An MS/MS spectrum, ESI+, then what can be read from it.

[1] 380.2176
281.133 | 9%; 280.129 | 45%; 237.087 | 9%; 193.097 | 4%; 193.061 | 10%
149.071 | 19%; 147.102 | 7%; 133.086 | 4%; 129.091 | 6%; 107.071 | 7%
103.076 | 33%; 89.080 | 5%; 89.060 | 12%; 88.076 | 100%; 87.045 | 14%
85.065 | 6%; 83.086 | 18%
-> Tentative composition C19H30N3O5+. Retention time: 206 s.
Annotated peaks: 83.086 = C6H11+; 85.065 = C5H9O+; 87.045 = C4H7O2+; 88.076 = C4H10NO+; 103.076 = C5H11O2+; 107.071 = C4H11O3+; 129.091 = C7H13O2+; 147.102 = C7H15O3+; 149.071 = C8H9N2O+; 193.061 = C9H9N2O3+; 193.097 = C10H13N2O2+; 237.087 = C11H13N2O4+; 280.129 = C13H18N3O4+

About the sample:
Organism or sample type: Homo sapiens
Acquired on: Q Exactive
Preparation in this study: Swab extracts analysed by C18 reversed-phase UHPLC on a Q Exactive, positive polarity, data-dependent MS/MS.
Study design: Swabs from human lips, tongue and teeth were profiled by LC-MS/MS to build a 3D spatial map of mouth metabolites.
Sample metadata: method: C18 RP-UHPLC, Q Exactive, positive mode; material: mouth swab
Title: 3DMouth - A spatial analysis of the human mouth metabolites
Keywords: Human, Swab, Mouth, Teeth
Repository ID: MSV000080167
